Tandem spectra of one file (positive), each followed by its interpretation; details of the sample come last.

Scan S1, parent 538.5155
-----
#1 132.990   3
#2 200.953   12
#3 224.239   4
#4 236.242   8
#5 237.241   6
#6 252.239   4
#7 252.268   13 "C17H34N+"
#8 254.239   5
#9 256.264   7 "C16H34NO+"
#10 264.268   100 "C18H34N+"
#11 265.272   21
#12 282.216   4
#13 282.272   12
#14 283.290   3
-----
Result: Likely the lipid Cer 34:1;O2 (C34H67NO3, [M+H]+). This scan alone may not settle the call. Observed at 562 s.

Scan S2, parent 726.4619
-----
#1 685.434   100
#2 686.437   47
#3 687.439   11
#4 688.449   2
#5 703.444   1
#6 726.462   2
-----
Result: Candidate ion formulas, none certain: C35H68NO14+ (score 0.10, explains 95%). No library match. Observed at 589 s.

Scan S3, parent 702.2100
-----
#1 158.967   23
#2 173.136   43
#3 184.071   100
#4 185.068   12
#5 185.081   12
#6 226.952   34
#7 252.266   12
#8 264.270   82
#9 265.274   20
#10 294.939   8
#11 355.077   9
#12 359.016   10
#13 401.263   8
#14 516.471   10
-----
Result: Reads as siloxane background ion. This scan alone may not settle the call. Observed at 513 s.

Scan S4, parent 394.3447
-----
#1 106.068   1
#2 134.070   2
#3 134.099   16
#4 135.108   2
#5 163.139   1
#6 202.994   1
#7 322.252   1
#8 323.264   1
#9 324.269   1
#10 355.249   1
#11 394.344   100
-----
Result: The ion is C28H44N+. This scan alone may not settle the call. Observed at 522 s.

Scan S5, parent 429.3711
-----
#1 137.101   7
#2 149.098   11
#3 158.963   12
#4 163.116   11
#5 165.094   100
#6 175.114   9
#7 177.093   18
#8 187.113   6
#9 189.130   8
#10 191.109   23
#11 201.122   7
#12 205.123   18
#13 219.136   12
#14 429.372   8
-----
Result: The ion is C29H49O2+. This scan alone may not settle the call. Some main peaks are unassigned, so the spectrum may be mixed. Observed at 529 s.

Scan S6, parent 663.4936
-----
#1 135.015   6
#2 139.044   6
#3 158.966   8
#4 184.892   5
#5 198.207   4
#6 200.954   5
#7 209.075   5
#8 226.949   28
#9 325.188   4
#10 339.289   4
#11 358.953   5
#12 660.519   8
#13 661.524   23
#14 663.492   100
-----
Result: Ion formula probably C36H72O8P+. This scan alone may not settle the call. Observed at 573 s.

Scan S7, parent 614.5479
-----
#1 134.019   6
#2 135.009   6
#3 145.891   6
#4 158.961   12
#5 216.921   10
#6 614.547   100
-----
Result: The ion is C38H73NNaO3+. This ion alone may not settle the call. Observed at 595 s.

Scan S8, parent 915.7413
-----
#1 200.947   5
#2 226.959   6
#3 236.243   7
#4 336.927   4
#5 441.189   3
#6 469.363   100
#7 470.372   31
#8 471.323   5
#9 471.372   8 "C27H51O6+"
#10 733.505   16
#11 734.505   6
#12 735.528   5
#13 857.502   8
#14 858.494   3
-----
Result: Ion formula probably C58H100NaO6+. This scan alone may not settle the call. Observed at 530 s.

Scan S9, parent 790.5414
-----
#1 146.993   2
#2 158.967   6
#3 184.074   52
#4 185.087   2
#5 216.915   3
#6 283.999   3
#7 389.779   3
#8 722.551   100
#9 723.550   40
#10 724.461   3
#11 724.565   11
#12 725.569   4
#13 744.528   5 "C44H75NO6P+"
#14 772.537   2
-----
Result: Ion formula probably C45H77NO8P+. Observed at 518 s.

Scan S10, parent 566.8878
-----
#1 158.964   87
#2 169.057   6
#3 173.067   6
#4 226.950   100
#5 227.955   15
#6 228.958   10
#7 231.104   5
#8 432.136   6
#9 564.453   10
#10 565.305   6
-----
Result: Reads as inorganic or metal-containing ion. Observed at 571 s.

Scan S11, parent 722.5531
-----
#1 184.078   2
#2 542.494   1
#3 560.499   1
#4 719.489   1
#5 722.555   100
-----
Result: Ion formula probably C40H77NNaO8+. This scan alone may not settle the call. Observed at 518 s.

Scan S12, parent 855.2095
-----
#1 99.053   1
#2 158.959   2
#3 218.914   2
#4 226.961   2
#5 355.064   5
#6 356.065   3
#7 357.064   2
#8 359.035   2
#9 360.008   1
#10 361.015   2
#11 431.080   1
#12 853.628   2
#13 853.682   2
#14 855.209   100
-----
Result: Ion formula probably C42H40NaO18+. Observed at 557 s.

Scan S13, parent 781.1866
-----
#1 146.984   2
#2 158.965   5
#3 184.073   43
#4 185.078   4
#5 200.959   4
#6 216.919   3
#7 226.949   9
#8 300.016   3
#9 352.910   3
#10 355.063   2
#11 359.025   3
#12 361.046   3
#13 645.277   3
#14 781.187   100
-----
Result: Reads as siloxane background ion. This scan alone may not settle the call. Observed at 534 s.

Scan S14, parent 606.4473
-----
#1 96.094   4
#2 104.111   15
#3 111.126   4
#4 158.966   9
#5 184.039   6
#6 184.075   100
#7 185.075   20
#8 200.955   10
#9 226.129   4
#10 240.099   4 "C8H19NO5P+"
#11 606.455   12 "C32H65NO7P+ (precursor)"
-----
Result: Ion C32H65NO7P+, likely [M+H]+ of C32H64NO7P; structure open. Likely class: Glycerophospholipids. Observed at 464 s.

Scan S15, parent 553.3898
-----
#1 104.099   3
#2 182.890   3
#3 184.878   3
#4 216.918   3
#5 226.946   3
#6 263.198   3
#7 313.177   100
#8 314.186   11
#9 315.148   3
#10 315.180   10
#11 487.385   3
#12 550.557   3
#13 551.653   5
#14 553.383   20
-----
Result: The ion is C30H58NaO5S+. This ion alone may not settle the call. Some main peaks are unassigned, so the spectrum may be mixed. Observed at 531 s.

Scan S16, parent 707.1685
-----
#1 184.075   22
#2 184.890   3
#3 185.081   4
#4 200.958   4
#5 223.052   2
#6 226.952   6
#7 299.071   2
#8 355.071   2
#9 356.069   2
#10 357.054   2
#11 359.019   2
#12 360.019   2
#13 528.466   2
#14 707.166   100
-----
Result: Reads as siloxane background ion. This scan alone may not settle the call. Observed at 513 s.

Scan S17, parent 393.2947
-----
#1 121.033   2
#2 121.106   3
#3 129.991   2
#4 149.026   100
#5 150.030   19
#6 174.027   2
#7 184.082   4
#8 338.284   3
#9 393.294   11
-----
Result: Ion formula probably C22H42NaO4+. This scan alone may not settle the call. Some main peaks are unassigned, so the spectrum may be mixed. Observed at 490 s.

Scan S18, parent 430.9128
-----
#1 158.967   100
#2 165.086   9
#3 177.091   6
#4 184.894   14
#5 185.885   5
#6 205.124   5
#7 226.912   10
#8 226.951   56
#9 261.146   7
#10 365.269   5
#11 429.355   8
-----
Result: Reads as inorganic or metal-containing ion. Observed at 537 s.

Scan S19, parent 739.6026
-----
#1 184.076   16
#2 327.226   4
#3 365.306   6
#4 377.257   3
#5 378.243   3
#6 379.276   7
#7 381.183   3
#8 381.295   100 "C21H42NaO4+"
#9 382.243   3
#10 382.299   21
#11 383.306   20
#12 384.317   4
#13 737.412   3
#14 737.504   3
-----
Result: The ion is C42H84NaO8+. This scan alone may not settle the call. Observed at 455 s.

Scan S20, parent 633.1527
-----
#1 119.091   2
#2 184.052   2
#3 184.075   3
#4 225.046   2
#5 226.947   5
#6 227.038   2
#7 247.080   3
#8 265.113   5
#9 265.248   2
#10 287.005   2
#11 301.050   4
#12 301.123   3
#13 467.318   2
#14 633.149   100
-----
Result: Reads as siloxane background ion. This scan alone may not settle the call. Observed at 487 s.

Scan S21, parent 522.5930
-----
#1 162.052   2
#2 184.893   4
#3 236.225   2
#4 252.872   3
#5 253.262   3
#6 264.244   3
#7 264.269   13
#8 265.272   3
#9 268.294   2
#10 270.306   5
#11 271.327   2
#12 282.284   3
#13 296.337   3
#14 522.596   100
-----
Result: Ion formula probably C36H76N+. This scan alone may not settle the call. Observed at 517 s.

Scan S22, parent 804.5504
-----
#1 135.004   4
#2 146.983   11 "C4H4O4P+"
#3 184.074   100
#4 185.074   11
#5 200.946   9
#6 216.926   6
#7 226.957   13
#8 264.273   5
#9 336.908   4
#10 603.460   4
#11 621.502   6
#12 622.487   4
#13 722.555   4
#14 745.479   5 "C43H70O8P+"
-----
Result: Likely the lipid PC 38:6;O (C46H80NO9P, [M+H-H2O]+). Observed at 522 s.

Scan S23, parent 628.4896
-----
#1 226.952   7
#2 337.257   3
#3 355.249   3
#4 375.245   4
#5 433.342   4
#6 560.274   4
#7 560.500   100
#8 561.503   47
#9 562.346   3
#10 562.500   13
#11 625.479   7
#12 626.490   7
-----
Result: Ion formula probably C37H67NNaO5+. This ion alone may not settle the call. Observed at 562 s.

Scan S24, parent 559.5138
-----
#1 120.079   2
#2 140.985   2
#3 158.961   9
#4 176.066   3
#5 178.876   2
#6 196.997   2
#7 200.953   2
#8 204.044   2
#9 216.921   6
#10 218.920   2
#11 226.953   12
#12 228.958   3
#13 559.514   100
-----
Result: Reads as inorganic or metal-containing ion. Observed at 591 s.

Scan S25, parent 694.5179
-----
#1 146.989   5 "C2H4NaO6+"
#2 184.061   5 "C8H10NO4+"
#3 216.911   3
#4 218.923   3
#5 226.948   3
#6 414.272   3
#7 514.459   26 "C32H61NNaO2+"
#8 515.445   5 "C32H60NaO3+"
#9 515.473   5 "C31H63O5+"
#10 560.258   4
#11 638.444   15
#12 639.416   3
#13 639.448   3
#14 694.524   100 "C38H73NNaO8+ (precursor)"
-----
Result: Ion C38H73NNaO8+, likely [M+Na]+ of C38H73NO8; structure open. This scan alone may not settle the call. Observed at 491 s.

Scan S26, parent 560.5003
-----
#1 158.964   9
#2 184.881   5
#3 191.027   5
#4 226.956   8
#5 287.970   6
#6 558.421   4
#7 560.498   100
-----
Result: Reads as inorganic or metal-containing ion. This scan alone may not settle the call. Observed at 560 s.

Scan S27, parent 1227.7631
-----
#1 138.062   3
#2 144.068   5
#3 168.069   3
#4 186.078   21
#5 204.088   100 "C8H14NO5+"
#6 205.090   11
#7 222.099   7
#8 264.268   10 "C18H34N+"
#9 366.134   18 "C21H20NO5+"
#10 367.141   6
#11 502.498   3
#12 520.505   20
#13 521.499   6
#14 682.565   3
-----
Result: [M+H]+ of C60H110N2O23; a weak lead is CCCCCCCCCCCCCC=CC(O)C(COC1OC(CO)C(OC2OC(COC3OC(CO)C(O)C(O)C3NC(C)=O)C(O)C(OC3OC(CO)C(O)C(O)C3O)C2O)C(O)C1O)NC(=O)CCCCCCCCCCCCCCC or something close to it. This scan alone may not settle the call. Observed at 474 s.

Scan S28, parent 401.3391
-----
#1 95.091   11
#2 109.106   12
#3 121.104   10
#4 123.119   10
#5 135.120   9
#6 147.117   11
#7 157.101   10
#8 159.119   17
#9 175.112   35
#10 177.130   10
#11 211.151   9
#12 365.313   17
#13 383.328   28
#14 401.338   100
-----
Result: The ion is C27H45O2+. Observed at 478 s.

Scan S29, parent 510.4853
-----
#1 107.091   1
#2 121.105   1
#3 224.238   14 "C15H30N+"
#4 225.242   2
#5 236.143   1
#6 236.237   100 "C16H30N+"
#7 237.241   16
#8 238.235   2
#9 254.247   14 "C16H32NO+"
#10 255.251   3
#11 256.264   3
#12 264.269   6 "C18H34N+"
#13 265.263   1
#14 507.381   1
-----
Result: Likely the lipid Cer 32:1;O2 (C32H63NO3, [M+H]+). Observed at 534 s.

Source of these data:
Source given for the study: animalia
Mass spectrometer: maXis
Preparation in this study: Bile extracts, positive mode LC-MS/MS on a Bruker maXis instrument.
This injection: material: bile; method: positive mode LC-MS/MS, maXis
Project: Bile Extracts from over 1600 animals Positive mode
